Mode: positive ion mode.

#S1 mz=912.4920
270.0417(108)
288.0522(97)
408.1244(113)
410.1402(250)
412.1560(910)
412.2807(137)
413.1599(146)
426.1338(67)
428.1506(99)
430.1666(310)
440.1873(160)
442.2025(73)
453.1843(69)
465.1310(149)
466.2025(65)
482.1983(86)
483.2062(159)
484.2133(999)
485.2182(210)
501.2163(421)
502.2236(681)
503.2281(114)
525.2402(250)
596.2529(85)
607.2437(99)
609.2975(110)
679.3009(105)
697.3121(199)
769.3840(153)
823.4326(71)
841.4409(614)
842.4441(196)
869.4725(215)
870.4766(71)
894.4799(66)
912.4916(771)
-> No formula scored well. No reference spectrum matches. RT 524 s.

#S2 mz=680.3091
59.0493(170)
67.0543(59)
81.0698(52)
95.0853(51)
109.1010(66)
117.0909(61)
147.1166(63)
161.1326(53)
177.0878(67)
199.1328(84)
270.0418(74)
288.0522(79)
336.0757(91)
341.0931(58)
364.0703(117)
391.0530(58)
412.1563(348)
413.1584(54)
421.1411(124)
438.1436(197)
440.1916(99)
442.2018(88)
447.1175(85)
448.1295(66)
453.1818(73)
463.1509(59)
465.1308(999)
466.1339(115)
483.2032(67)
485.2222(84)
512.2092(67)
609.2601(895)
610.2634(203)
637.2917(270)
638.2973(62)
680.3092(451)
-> Low-mass fragments fit 161.1326 C12H17+, 147.1166 C11H15+, 117.0909 C6H13O2+, 109.1010 C8H13+, 95.0853 C7H11+, 81.0698 C6H9+, 67.0543 C5H7+, 59.0493 C3H7O+. No formula scored well. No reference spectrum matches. RT 525 s.

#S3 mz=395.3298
55.0544(42) "C4H7+"
57.0701(216) "C4H9+"
67.0542(50) "C5H7+"
69.0698(999) "C5H9+"
70.0732(40)
81.0697(81) "C6H9+"
83.0853(299) "C6H11+"
95.0853(65) "C7H11+"
107.0853(39)
109.1009(68) "C8H13+"
121.1009(39)
125.1322(154) "C9H17+"
143.0851(63) "C11H11+"
157.1008(63) "C12H13+"
159.1165(42) "C12H15+"
171.1164(38)
182.1172(311)
183.1200(94)
185.1321(48) "C14H17+"
197.1322(51) "C15H17+"
199.1476(76) "C15H19+"
211.1477(89) "C16H19+"
213.1633(134) "C16H21+"
214.1666(41)
223.1476(40) "C17H19+"
225.1633(84) "C17H21+"
237.1633(35)
251.1788(144) "C19H23+"
253.1945(85) "C19H25+"
269.1892(85) "C19H25O+"
271.2049(41) "C19H27O+"
293.2257(72) "C22H29+"
307.2412(40)
311.2363(76) "C22H31O+ loss of C6H12"
377.3191(136) "C28H41+ loss of H2O"
395.3298(323) "C28H43O+ precursor"
-> C28H43O+; most likely C28H42O as [M+H]+. No structure assigned. RT 528 s.
Structure candidates, most likely first: CC(C)C(C)C=CC(C)C1CC=C2C3=C(CCC21C)C1(C)CCC(O)CC1=CC3 as [M+H]+ (0.34); Cerevisterol, CC(C)C(C)C=CC(C)C1CCC2C3=CC(O)C4(O)CC(O)CCC4(C)C3CCC21C as [M+H-2H2O]+ (0.14); other (0.52)

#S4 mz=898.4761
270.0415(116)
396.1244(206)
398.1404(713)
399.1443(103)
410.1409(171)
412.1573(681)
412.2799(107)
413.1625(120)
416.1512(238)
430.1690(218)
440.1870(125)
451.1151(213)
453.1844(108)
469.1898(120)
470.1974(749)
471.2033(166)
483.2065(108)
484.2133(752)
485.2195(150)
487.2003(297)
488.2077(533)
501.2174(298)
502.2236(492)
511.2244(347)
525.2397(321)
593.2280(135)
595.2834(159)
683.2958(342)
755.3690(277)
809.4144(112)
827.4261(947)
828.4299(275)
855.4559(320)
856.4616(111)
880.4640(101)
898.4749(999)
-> Losses from the precursor: H2O to 880.4640. No formula scored well. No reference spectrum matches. RT 528 s.

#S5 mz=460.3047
69.0698(40) "C5H9+"
73.0647(76) "C4H9O+"
91.0540(101) "C7H7+"
95.0853(49) "C7H11+"
98.0961(58) "C6H12N+"
105.0697(276) "C8H9+"
119.0853(166) "C9H11+"
124.0391(47) "C6H6NO2+"
126.0911(95) "C7H12NO+"
138.0183(65) "C6H4NO3+"
145.1008(31)
147.1163(48) "C11H15+"
159.1167(33)
161.1321(999) "C12H17+"
162.1354(109)
168.1016(729) "C9H14NO2+"
169.1048(39)
180.1015(215) "C10H14NO2+"
182.1174(38)
189.1271(193) "C13H17O+"
194.0810(150) "C10H12NO3+"
194.1172(318) "C11H16NO2+"
196.0964(106) "C10H14NO3+"
210.1120(31)
212.0913(289) "C10H14NO4+"
214.1071(83) "C10H16NO4+"
233.1889(32)
261.1844(322) "C17H25O2+"
262.1882(41)
382.2729(100) "C25H36NO2+ loss of C2H6O3"
392.2574(76) "C26H34NO2+ loss of CH8O3"
403.2319(48)
410.2681(219) "C26H36NO3+ loss of CH6O2"
411.2721(35)
428.2783(673) "C26H38NO4+ loss of CH4O"
429.2813(122)
-> C27H42NO5+; most likely C27H41NO5 as [M+H]+. No structure assigned. RT 528 s.

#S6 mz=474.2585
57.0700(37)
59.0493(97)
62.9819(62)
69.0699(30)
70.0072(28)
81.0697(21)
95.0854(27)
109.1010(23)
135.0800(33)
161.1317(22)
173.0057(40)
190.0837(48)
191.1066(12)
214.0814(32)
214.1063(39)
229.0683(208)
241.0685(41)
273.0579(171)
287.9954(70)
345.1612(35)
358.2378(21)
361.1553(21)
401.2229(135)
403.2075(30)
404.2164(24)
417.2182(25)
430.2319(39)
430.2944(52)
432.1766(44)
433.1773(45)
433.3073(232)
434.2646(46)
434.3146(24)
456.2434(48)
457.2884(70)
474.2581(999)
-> Best ion formula, uncertain: C21H42NNaO7P+. This spectrum alone may not be enough to confirm it. RT 530 s.

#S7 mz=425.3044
55.0544(83) "C4H7+"
57.0701(176) "C4H9+"
69.0698(999) "C5H9+"
81.0697(166) "C6H9+"
83.0853(299) "C6H11+"
93.0696(80) "C7H9+"
95.0854(171) "C7H11+"
107.0854(140) "C8H11+"
109.1010(162) "C8H13+"
119.0852(91) "C9H11+"
121.1011(108) "C9H13+"
123.1166(84) "C9H15+"
125.1322(105) "C9H17+"
133.1010(79) "C10H13+"
135.1163(91) "C10H15+"
147.1165(91) "C11H15+"
157.1010(121) "C12H13+"
161.0958(99) "C11H13O+"
161.1323(86) "C12H17+"
170.1169(103)
182.1172(373)
196.0962(75)
213.1628(74) "C16H21+"
214.1069(695)
227.1787(109) "C17H23+"
231.2101(120) "C17H27+"
239.1792(76) "C18H23+"
245.1893(93) "C17H25O+"
255.1739(104) "C18H23O+"
283.1689(108) "C19H23O2+"
384.1610(86)
397.3097(101) "C27H41O2+ loss of CO"
407.2943(202) "C28H39O2+ loss of H2O"
408.2502(83)
408.2981(133)
425.3036(440) "C28H41O3+ precursor"
-> Best ion formula, uncertain: C28H41O3+. RT 530 s.

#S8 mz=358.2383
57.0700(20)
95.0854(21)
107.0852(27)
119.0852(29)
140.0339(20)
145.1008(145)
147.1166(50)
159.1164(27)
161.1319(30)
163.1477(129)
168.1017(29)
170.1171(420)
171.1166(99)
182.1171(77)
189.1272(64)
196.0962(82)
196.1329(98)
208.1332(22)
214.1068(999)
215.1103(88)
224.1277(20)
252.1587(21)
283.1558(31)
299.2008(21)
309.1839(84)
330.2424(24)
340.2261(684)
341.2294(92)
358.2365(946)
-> Low-mass fragments fit 171.1166 C13H15+, 170.1171 C9H16NO2+, 163.1477 C12H19+, 145.1008 C11H13+. No formula scored well. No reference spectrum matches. RT 531 s.

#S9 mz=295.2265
55.0544(126) "C4H7+"
57.0701(177) "C4H9+"
59.0493(178) "C3H7O+"
67.0542(262) "C5H7+"
69.0698(196) "C5H9+"
71.0855(300) "C5H11+"
79.0540(217) "C6H7+"
81.0334(92) "C5H5O+"
81.0698(378) "C6H9+"
83.0853(200) "C6H11+"
91.0540(112) "C7H7+"
93.0697(314) "C7H9+"
95.0491(145) "C6H7O+"
95.0853(299) "C7H11+"
97.1010(162) "C7H13+"
99.0802(298) "C6H11O+"
105.0698(158) "C8H9+"
107.0853(276) "C8H11+"
109.1009(268) "C8H13+"
119.0851(129) "C9H11+"
121.1009(223) "C9H13+"
125.0958(93) "C8H13O+"
133.1011(162) "C10H13+"
135.1166(283) "C10H15+"
145.1009(185) "C11H13+"
147.1166(154) "C11H15+"
149.1319(161) "C11H17+"
151.1115(286) "C10H15O+"
159.1166(103) "C12H15+"
161.1318(179) "C12H17+"
163.1479(92) "C12H19+"
179.1428(298) "C12H19O+"
241.0869(117)
241.1948(100) "C18H25+ loss of 3 H2O"
259.0932(150)
277.2160(999) "C18H29O2+ loss of H2O"
-> A weak lead: FA 18:3;O, C18H30O3, [M+H]+. RT 531 s.

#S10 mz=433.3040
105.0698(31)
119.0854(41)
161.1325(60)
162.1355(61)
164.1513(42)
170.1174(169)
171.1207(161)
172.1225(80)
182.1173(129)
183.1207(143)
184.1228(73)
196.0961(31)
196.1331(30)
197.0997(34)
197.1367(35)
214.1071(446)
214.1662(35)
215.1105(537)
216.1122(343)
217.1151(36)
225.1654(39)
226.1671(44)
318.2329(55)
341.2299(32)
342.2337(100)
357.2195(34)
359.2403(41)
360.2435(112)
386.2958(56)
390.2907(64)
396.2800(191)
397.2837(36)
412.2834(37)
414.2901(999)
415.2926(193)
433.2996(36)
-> Low-mass fragments fit 170.1174 C9H16NO2+, 161.1325 C12H17+. No formula scored well. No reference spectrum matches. RT 532 s.

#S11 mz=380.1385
91.0541(465) "C7H7+ benzyl/tropylium"
132.0806(999) "C9H10N+"
133.0840(53)
323.1170(113) "C22H15N2O+ loss of C2H3NO"
380.1385(978) "C24H18N3O2+ precursor"
-> [M+H]+ of C24H17N3O2, probably Benzomalvin B, CN1C(=O)c2ccccc2-n2c(nc3ccccc3c2=O)C1=Cc1ccccc1. RT 533 s.
Structure candidates for C24H17N3O2 [M+H]+, most likely first: Benzomalvin B, CN1C(=O)c2ccccc2-n2c(nc3ccccc3c2=O)C1=Cc1ccccc1 (0.73); other (0.27)

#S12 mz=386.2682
81.0697(23)
93.0697(23)
95.0854(72) "C7H11+"
107.0853(32)
109.1010(29)
119.0854(49) "C9H11+"
121.1010(38) "C9H13+"
135.1165(38) "C10H15+"
145.1008(27)
147.1166(40) "C11H15+"
149.1321(19)
170.1172(437) "C9H16NO2+"
171.1203(30)
173.1322(268) "C13H17+"
175.1478(102) "C13H19+"
182.1174(67) "C10H16NO2+"
187.1479(18)
189.1633(59) "C14H21+"
191.1791(164) "C14H23+"
196.0964(74) "C10H14NO3+"
196.1330(239) "C11H18NO2+"
197.1353(22)
199.1477(80) "C15H19+"
210.1485(18)
212.1277(26)
214.1070(885)
215.1104(56)
217.1584(44) "C15H21O+"
280.1901(19)
311.1870(48)
312.1948(19)
358.2734(50) "C23H36NO2+ loss of CO"
368.2575(590) "C24H34NO2+ loss of H2O"
369.2609(101)
386.2679(999) "C24H36NO3+ precursor"
-> C24H36NO3+; most likely C24H35NO3 as [M+H]+. No structure assigned. RT 533 s.

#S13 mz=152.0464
78.9986(36)
88.0040(291)
89.0017(78)
97.0094(109)
98.0071(32)
100.0141(61)
110.0598(22)
111.0199(999) "C4H8KO+ loss of C2H3N"
112.0176(275)
115.9638(70)
133.9743(41)
138.9798(41)
-> Best ion formula, uncertain: C6H11KNO+. Another ion of the same compound would help confirm this. RT 533 s.

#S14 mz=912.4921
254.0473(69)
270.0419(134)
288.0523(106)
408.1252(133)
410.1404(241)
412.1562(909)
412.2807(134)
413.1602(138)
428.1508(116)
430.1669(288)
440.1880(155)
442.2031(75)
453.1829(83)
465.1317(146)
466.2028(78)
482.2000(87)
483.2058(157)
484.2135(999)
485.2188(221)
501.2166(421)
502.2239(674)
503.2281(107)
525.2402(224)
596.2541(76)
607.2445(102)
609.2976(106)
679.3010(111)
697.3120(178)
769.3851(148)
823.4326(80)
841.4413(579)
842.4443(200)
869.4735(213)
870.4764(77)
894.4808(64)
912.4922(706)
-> No formula scored well. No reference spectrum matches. RT 534 s.

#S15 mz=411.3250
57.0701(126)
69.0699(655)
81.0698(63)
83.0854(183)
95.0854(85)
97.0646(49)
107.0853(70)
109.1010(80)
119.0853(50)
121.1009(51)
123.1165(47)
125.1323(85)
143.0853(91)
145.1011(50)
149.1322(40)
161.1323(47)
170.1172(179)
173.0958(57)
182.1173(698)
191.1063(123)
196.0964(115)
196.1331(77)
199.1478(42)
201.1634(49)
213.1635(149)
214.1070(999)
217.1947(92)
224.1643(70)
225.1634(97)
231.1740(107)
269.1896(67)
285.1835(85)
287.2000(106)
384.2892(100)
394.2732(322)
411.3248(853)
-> Composition C28H43O2+; not identified further. A better scan would help confirm this. Much of the strong signal is not assigned to this ion. RT 536 s.

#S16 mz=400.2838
81.0698(91) "C6H9+"
95.0854(164) "C7H11+"
105.0698(87) "C8H9+"
107.0854(128) "C8H11+"
109.1011(136) "C8H13+"
119.0853(137) "C9H11+"
121.1011(91) "C9H13+"
123.1168(112) "C9H15+"
133.1010(78) "C10H13+"
135.1165(98) "C10H15+"
145.1009(175) "C11H13+"
147.1166(96) "C11H15+"
149.1323(174) "C11H17+"
156.1017(552) "C8H14NO2+"
159.1167(85) "C12H15+"
163.1478(98) "C12H19+"
168.1017(207) "C9H14NO2+"
170.1174(214) "C9H16NO2+"
182.0809(83) "C9H12NO3+"
182.1173(192) "C10H16NO2+"
187.1479(240) "C14H19+"
196.0966(102) "C10H14NO3+"
196.1331(179) "C11H18NO2+"
198.1121(92) "C10H16NO3+"
200.0915(882)
201.0950(113)
201.1635(396) "C15H21+"
203.1790(162) "C15H23+"
214.1071(257)
219.2106(145) "C16H27+"
227.1792(116) "C17H23+"
340.2264(91) "C22H30NO2+ loss of C3H8O"
382.2357(108)
382.2752(717)
383.2800(104)
400.2859(999) "C25H38NO3+ precursor"
-> C25H38NO3+; most likely C25H37NO3 as [M+H]+. No structure assigned. RT 537 s.
Structure candidates for C25H37NO3 [M+H]+, most likely first: CC=C(C)C1C(C)=CC2CCCC(C)C2C1C(=O)C1=C(O)C(C(C)C)N(C)C1=O (0.30); CC=C(C)C1C(C)=CC2CCCC(C)C2C1C(O)=C1C(=O)NC(C(C)CC)C1=O (in silico) (0.04); other (0.66)

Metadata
Species: Alternaria
MS platform: Q Exactive
Study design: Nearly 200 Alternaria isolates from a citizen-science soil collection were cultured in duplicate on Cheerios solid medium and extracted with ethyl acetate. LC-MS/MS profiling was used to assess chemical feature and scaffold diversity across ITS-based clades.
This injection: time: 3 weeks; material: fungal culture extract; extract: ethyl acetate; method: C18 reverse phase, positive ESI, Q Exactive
Data set: Chemical and Genetic Fungal Diversity
